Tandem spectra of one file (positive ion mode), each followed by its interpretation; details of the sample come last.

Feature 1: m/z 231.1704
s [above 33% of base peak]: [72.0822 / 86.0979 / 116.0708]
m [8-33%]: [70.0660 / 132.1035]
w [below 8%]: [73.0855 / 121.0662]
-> Composition C11H23N2O3+; not identified further. A better scan would help confirm this. Eluted at 70 s.

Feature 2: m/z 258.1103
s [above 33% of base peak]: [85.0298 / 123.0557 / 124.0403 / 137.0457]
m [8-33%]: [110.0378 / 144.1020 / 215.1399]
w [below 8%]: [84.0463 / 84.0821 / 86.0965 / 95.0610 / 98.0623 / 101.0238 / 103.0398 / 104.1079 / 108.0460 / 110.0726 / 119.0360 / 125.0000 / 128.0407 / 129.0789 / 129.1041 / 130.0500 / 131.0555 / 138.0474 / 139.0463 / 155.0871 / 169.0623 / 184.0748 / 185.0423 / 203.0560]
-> Composition C8H21NO6P+; not identified further. Eluted at 18 s.

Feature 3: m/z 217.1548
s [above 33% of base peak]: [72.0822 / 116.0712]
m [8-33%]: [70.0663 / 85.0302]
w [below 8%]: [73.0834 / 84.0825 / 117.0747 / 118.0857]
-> Composition C10H21N2O3+; not identified further. A better scan would help confirm this. Eluted at 27 s.

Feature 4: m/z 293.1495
s [above 33% of base peak]: [144.0813 [C10H10N+]]
m [8-33%]: [145.0851 / 156.0807 [C11H10N+] / 184.0991 / 185.1092]
w [below 8%]: [117.0706 / 120.0805 [C8H10N+] / 132.0842 / 143.0726 / 158.0946 / 166.0840 / 226.1056 / 227.1146 / 257.1362]
-> Likely formula C15H20N2O4 ([M+H]+, ion C15H21N2O4+). A better scan would help confirm this. Eluted at 65 s.
Possible structures for C15H20N2O4 [M+H]+ (probability): NC(CCCCNC(=O)C=Cc1ccc(O)cc1)C(=O)O (in silico) 13%; other 87%

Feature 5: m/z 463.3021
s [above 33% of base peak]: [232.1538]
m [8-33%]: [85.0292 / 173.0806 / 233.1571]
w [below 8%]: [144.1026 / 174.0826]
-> Best ion formula, uncertain: C22H43N2O8+. This ion alone may not settle the call. Eluted at 44 s.

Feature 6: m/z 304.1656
s [above 33% of base peak]: [146.0605 [C9H8NO+] / 188.0708 [C11H10NO2+]]
m [8-33%]: [72.0829 / 144.0809 [C10H10N+] / 159.0925 [C10H11N2+] / 189.0729 / 205.0974 [C11H13N2O2+ (loss of C5H9NO)]]
w [below 8%]: [118.0659 / 127.0884 / 130.0645 / 132.0800 / 142.0644 / 143.0722 / 145.0826 / 147.0629 / 160.0957 / 170.0605 [C11H8NO+] / 171.0667 / 190.0743]
-> Tentatively Val-trp, CC(C)C(N)C(=O)NC(Cc1c[nH]c2ccccc12)C(=O)O or a related isomer (C16H21N3O3, [M+H]+). Likely class: Carboxylic acids and derivatives. Eluted at 174 s.
Possible structures for C16H21N3O3 [M+H]+ (probability): Val-trp, CC(C)C(N)C(=O)NC(Cc1c[nH]c2ccccc12)C(=O)O 63%; 2-(2-aminopentanoylamino)-3-(1H-indol-3-yl)propanoic acid, CCCC(N)C(=O)NC(Cc1c[nH]c2ccccc12)C(=O)O 7%; tryptophylvaline, CC(C)C(NC(=O)C(N)Cc1c[nH]c2ccccc12)C(=O)O 4%; other 26%

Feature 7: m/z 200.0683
s [above 33% of base peak]: [85.0297 [C4H5O2+] / 110.0720]
m [8-33%]: [144.1016 [C7H14NO2+ (loss of HKO)]]
w [below 8%]: [60.0832 / 83.0610 / 84.0816 / 93.0458 / 95.0619 / 111.0723 / 129.0766 / 136.1150 / 137.0466 / 145.0518 / 156.0764]
-> Likely formula C7H15NO3 ([M+K]+, ion C7H15KNO3+). This ion alone may not settle the call. Eluted at 15 s.

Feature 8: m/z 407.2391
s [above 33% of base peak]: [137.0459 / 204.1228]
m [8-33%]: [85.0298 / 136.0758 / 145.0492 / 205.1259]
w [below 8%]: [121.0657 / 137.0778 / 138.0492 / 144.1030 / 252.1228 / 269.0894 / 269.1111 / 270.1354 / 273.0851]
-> The ion at 204.1228 would be the monomer if this is a proton-bound dimer. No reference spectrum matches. No confident formula. Fragments with one fitting formula: 137.0459 C5H5N4O+, 136.0758 C8H10NO+. Eluted at 18 s.

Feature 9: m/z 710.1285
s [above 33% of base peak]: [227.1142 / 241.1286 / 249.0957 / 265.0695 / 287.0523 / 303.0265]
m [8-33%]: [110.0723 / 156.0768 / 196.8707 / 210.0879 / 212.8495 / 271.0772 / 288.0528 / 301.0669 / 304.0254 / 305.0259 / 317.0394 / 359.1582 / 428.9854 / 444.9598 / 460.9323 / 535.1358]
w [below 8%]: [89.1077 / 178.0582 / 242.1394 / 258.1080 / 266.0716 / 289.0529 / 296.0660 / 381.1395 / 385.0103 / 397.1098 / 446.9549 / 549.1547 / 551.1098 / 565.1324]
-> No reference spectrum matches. No confident formula. Fragments with one fitting formula: 156.0768 C6H10N3O2+, 89.1077 C4H13N2+. Eluted at 12 s.

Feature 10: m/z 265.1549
s [above 33% of base peak]: [72.0826 / 120.0810 [C8H10N+]]
m [8-33%]: [166.0860 [C9H12NO2+ (loss of C5H9NO)]]
w [below 8%]: [103.0552 [C8H7+] / 121.0852 / 131.0480 / 149.0575]
-> Likely formula C14H20N2O3 ([M+H]+, ion C14H21N2O3+). Eluted at 127 s.
Possible structures for C14H20N2O3 [M+H]+ (probability): Valylphenylalanine, CC(C)C(N)C(=O)NC(Cc1ccccc1)C(=O)O 10%; other 90%

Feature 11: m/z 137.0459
s [above 33% of base peak]: [103.0551 / 110.0356 [C4H4N3O+ (loss of HCN)] / 119.0356 [C5H3N4+ (loss of H2O)] / 137.0460 [precursor]]
m [8-33%]: [82.0412 [C3H4N3+ (loss of C2HNO)] / 91.0552 / 94.0412 [C4H4N3+ (loss of HNCO)] / 121.0652]
w [below 8%]: [65.0159 / 67.0319 / 77.0403 / 81.0340 / 83.0264 / 92.0255 [C4H2N3+ (loss of CH3NO)] / 92.0588 / 93.0094 / 93.0716 / 95.0491 / 102.0478 / 104.0591 / 105.0458 / 111.0378 / 112.0501 / 120.0198 / 120.0376 / 122.0687 / 128.0463]
-> [M+H]+ of C5H4N4O, probably Hypoxanthine, Oc1ncnc2nc[nH]c12. Eluted at 19 s.
Possible structures for C5H4N4O [M+H]+ (probability): Hypoxanthine, Oc1ncnc2nc[nH]c12 82%; Allopurinol, Oc1ncnc2n[nH]cc12 5%; other 13%

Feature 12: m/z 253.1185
s [above 33% of base peak]: [120.0809 [C8H10N+]]
m [8-33%]: [103.0558 / 105.0699 [C8H9+] / 121.0870 / 166.0858 / 236.1259]
w [below 8%]: [144.0808 [C10H10N+] / 149.0622 / 162.0954]
-> Tentatively Ser-phe, NC(CO)C(=O)NC(Cc1ccccc1)C(=O)O or a related isomer (C12H16N2O4, [M+H]+). Eluted at 49 s.
Possible structures for C12H16N2O4 [M+H]+ (probability): Ser-phe, NC(CO)C(=O)NC(Cc1ccccc1)C(=O)O 65%; other 35%

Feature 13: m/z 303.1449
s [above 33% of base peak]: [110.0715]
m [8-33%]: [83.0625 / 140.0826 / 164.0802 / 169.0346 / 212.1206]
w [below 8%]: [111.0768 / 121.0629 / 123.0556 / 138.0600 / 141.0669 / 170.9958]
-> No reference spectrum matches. Tentative formulas, best first: C15H19N4O3+ (41% of fragment height). Fragments with one fitting formula: 140.0826 C6H10N3O+, 110.0715 C5H8N3+. Eluted at 26 s.

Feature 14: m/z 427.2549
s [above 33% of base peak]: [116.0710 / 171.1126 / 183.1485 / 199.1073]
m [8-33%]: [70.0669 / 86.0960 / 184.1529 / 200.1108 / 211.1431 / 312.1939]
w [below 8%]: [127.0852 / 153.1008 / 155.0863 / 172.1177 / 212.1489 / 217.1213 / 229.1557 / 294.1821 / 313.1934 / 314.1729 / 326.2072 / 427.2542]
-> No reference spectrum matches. No confident formula. Fragments with one fitting formula: 155.0863 C12H11+, 116.0710 C5H10NO2+. Eluted at 191 s.

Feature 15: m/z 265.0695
s [above 33% of base peak]: [104.1083 / 132.0766 [C4H10N3O2+]]
m [8-33%]: [90.0567 / 146.1187]
w [below 8%]: [112.8972 / 114.8940 / 133.0767 [C8H9N2+] / 136.0473 / 156.0396 / 200.0695]
-> [M+K]+ of C9H14N4O3, probably Carnosine, NCCC(=O)NC(Cc1cnc[nH]1)C(=O)O. This ion alone may not settle the call. Eluted at 13 s.

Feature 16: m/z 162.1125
s [above 33% of base peak]: [85.0297 / 102.0921 [C5H12NO+ (loss of C2H4O2)] / 103.0396 [C4H7O3+ (loss of C3H9N)] / 162.1125 [precursor]]
m [8-33%]: [60.0841]
w [below 8%]: [58.0685 / 83.0503 / 86.0326 / 101.0606 / 103.0952 / 104.0429 / 160.1335]
-> Composition C7H16NO3+; not identified further. A better scan would help confirm this. Eluted at 15 s.

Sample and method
Source given for the study: food metagenome
Mass spectrometer: maXis
Extract: ethanol
Material: beef
Method: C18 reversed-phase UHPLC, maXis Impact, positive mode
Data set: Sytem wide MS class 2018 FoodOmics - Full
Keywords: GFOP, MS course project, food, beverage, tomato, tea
